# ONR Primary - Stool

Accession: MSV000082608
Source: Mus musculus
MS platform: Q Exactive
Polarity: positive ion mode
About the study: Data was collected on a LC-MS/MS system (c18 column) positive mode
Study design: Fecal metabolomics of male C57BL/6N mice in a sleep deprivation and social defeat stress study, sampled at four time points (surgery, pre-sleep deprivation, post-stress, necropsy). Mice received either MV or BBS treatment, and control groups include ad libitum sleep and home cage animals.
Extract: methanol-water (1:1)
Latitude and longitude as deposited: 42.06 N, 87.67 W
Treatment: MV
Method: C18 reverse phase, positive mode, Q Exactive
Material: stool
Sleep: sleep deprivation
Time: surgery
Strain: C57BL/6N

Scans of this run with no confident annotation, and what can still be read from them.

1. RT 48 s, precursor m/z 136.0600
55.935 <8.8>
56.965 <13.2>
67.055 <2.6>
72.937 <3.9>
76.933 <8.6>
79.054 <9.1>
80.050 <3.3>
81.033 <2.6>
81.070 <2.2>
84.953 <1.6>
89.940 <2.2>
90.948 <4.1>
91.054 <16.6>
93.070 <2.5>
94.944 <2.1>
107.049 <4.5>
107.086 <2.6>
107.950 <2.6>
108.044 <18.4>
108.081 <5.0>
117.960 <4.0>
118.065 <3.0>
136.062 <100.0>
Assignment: Ion formula C4H10NO4+; adduct and structure open. May be an in-source fragment.

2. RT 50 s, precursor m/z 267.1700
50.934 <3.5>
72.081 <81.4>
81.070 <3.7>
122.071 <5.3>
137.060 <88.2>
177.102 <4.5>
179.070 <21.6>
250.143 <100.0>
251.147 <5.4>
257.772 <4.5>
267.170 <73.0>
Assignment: Likely COc1cc(CCC(=O)NCCCCN)ccc1O (C14H22N2O3, [M+H]+). Likely class: Phenols.
Structure candidates for C14H22N2O3 [M+H]+, most likely first: COc1cc(CCC(=O)NCCCCN)ccc1O (77%); something else (23%)
Fragment ions: m/z 72.081 C4H10N+ (*CCCCN); m/z 137.060 C8H9O2+ (*Cc1ccc(O)c(OC)c1); m/z 177.102 C10H13N2O+ loss of C4H10O2; m/z 179.070 C10H11O3+ (*C(=O)CCc1ccc(O)c(OC)c1); m/z 250.143 C14H20NO3+ loss of NH3; m/z 267.170 C14H23N2O3+ (precursor)

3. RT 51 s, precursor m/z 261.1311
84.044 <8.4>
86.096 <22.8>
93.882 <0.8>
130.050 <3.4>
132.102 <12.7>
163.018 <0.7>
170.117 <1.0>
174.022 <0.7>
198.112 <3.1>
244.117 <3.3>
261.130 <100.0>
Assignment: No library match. Formula: undetermined. Small ions: 132.102 C6H14NO2+, 86.096 C5H12N+, 84.044 C4H6NO+. Often a marker: 86.096 (leucine or isoleucine immonium), 84.044 (glutamate or glutamine fragment); isomers are possible.

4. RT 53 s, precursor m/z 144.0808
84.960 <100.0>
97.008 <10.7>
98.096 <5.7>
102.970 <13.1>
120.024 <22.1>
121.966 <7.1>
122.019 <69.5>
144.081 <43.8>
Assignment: Tentative composition C10H10N+. This spectrum alone may not be enough to confirm it. Much of the strong signal is not assigned to this ion.

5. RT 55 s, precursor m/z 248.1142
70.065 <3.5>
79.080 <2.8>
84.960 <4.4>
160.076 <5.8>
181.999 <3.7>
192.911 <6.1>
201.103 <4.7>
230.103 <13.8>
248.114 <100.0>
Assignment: C11H14N5O2+; most likely C11H13N5O2 as [M+H]+. No structure assigned. This scan alone may not settle the call.
Structure candidates for C11H15N5O3 [M+H-H2O]+, most likely first: Galidesivir, N=c1[nH]cnc2c(C3NC(CO)C(O)C3O)c[nH]c12 (10%); something else (90%)
Fragment ions: m/z 70.065 C4H8N+; m/z 230.103 C11H12N5O+ loss of H2O; m/z 248.114 C11H14N5O2+ (precursor)

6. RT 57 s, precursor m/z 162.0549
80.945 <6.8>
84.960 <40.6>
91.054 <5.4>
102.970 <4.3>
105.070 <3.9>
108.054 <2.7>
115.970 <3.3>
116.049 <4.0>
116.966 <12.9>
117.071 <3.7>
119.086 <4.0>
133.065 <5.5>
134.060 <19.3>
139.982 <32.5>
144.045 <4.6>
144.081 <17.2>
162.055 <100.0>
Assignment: Ion formula C9H8NO2+; adduct and structure open. This scan alone may not settle the call.

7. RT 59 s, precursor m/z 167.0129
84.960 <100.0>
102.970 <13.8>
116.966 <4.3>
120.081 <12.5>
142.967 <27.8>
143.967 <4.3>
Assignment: Probably not a sample metabolite as such: calcium adduct ion, CaC5H7N2O2+.

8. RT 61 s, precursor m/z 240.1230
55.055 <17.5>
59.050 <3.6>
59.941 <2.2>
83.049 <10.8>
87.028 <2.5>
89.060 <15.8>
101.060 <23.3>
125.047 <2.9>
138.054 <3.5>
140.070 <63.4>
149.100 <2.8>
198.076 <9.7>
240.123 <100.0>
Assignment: Ion formula C12H18NO4+; adduct and structure open. This scan alone may not settle the call.
Fragment ions: m/z 55.055 C4H7+; m/z 59.050 C3H7O+; m/z 83.049 C5H7O+; m/z 89.060 C4H9O2+; m/z 101.060 C5H9O2+; m/z 138.054 C7H8NO2+; m/z 140.070 C7H10NO2+; m/z 198.076 C9H12NO4+ loss of C3H6; m/z 240.123 C12H18NO4+ (precursor)

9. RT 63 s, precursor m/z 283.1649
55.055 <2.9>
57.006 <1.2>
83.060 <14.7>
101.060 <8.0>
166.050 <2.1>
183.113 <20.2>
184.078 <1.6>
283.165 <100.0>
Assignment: Tentative composition C14H23N2O4+.
Structure candidates for C14H23N2O4 [M]+, most likely first: Cc1n(CCCCC(=O)O)cc[n+]1CCCCC(=O)O (in silico) (16%); something else (84%)
Fragment ions: m/z 55.055 C4H7+; m/z 83.060 C4H7N2+; m/z 101.060 C5H9O2+; m/z 166.050 C8H8NO3+; m/z 183.113 C9H15N2O2+; m/z 283.165 C14H23N2O4+ (precursor)

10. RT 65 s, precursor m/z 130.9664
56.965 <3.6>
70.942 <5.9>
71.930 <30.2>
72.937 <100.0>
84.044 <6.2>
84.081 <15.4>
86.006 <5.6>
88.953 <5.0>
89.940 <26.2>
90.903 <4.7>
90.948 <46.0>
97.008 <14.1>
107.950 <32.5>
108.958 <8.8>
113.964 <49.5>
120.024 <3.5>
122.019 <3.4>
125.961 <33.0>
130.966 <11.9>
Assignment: Reads as inorganic or metal-containing ion.

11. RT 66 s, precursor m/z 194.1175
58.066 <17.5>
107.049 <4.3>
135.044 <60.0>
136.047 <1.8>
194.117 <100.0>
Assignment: C11H16NO2+; most likely C11H16NO2 as [M]+. No structure assigned.
Structure candidates for C11H16NO2 [M]+, most likely first: (4-carboxyphenyl)methyl-trimethylazanium, C[N+](C)(C)Cc1ccc(C(=O)O)cc1 (50%); (3-carboxyphenyl)methyl-trimethylazanium, C[N+](C)(C)Cc1cccc(C(=O)O)c1 (6%); something else (44%)
Fragment ions: m/z 58.066 C3H8N+; m/z 107.049 C7H7O+ loss of C4H9NO; m/z 135.044 C8H7O2+ loss of C3H9N; m/z 194.117 C11H16NO2+ (precursor)

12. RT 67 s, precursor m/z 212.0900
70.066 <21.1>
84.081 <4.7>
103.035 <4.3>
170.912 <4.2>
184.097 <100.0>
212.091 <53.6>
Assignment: C10H14NO4+; most likely C10H13NO4 as [M+H]+. No structure assigned.
Structure candidates, most likely first: O=C(CO)C1C(=O)CC2CCCN2C1=O as [M+H]+ (9%); CC(CC(=O)O)C(=O)N1CCCC1C(=O)O as [M+H-H2O]+ (4%); something else (87%)
Fragment ions: m/z 70.066 C4H8N+; m/z 84.081 C5H10N+; m/z 184.097 C9H14NO3+ loss of CO; m/z 212.091 C10H14NO4+ (precursor)

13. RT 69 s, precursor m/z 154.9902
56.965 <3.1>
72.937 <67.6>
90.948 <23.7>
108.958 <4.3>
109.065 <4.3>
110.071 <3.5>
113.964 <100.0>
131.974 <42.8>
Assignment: Reads as inorganic or metal-containing ion.

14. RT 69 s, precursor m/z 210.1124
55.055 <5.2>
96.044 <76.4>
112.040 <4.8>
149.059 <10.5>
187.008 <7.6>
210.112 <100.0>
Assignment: C11H16NO3+; most likely C11H15NO3 as [M+H]+. No structure assigned.
Fragment ions: m/z 55.055 C4H7+; m/z 96.044 C5H6NO+; m/z 112.040 C5H6NO2+ loss of C6H10O; m/z 149.059 C9H9O2+ loss of C2H7NO; m/z 210.112 C11H16NO3+ (precursor)

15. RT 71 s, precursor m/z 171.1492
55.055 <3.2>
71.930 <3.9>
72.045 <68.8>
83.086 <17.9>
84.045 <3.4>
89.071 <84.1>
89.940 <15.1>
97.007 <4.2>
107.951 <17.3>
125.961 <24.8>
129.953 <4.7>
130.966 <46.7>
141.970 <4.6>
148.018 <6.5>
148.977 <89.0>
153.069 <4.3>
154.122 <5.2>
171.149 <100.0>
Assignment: Tentative composition C9H19N2O+.

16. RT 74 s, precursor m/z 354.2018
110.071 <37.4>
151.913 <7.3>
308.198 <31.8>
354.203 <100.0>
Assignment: C17H28N3O5+; most likely C17H27N3O5 as [M+H]+. No structure assigned.
Structure candidates for C17H27N3O5 [M+H]+, most likely first: CC(C)C1C(C(=O)NC(Cc2cnc[nH]2)C(=O)O)CC(C)C(O)C1O (in silico) (6%); CCCCCC1OC(O)CC1n1cnc(CC(NC(C)=O)C(=O)O)c1 (4%); O=C(O)CCCCCCCCCC(=O)NC(Cc1cnc[nH]1)C(=O)O (in silico) (3%); something else (87%)
Fragment ions: m/z 110.071 C5H8N3+; m/z 308.198 C16H26N3O3+ loss of CH2O2; m/z 354.203 C17H28N3O5+ (precursor)

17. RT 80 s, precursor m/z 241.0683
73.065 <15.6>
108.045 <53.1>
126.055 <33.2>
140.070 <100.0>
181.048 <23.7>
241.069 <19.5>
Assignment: Tentative composition C9H14NaO6+.

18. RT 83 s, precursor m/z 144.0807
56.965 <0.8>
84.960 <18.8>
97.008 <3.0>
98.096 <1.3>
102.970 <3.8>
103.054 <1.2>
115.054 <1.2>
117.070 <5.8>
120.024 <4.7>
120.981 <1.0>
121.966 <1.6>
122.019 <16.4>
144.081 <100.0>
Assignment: Ion formula C10H10N+; adduct and structure open. This ion alone may not settle the call.

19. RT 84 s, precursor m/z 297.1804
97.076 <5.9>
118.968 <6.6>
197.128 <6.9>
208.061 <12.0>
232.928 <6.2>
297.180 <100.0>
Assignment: Tentative composition C15H25N2O4+. This scan alone may not settle the call.
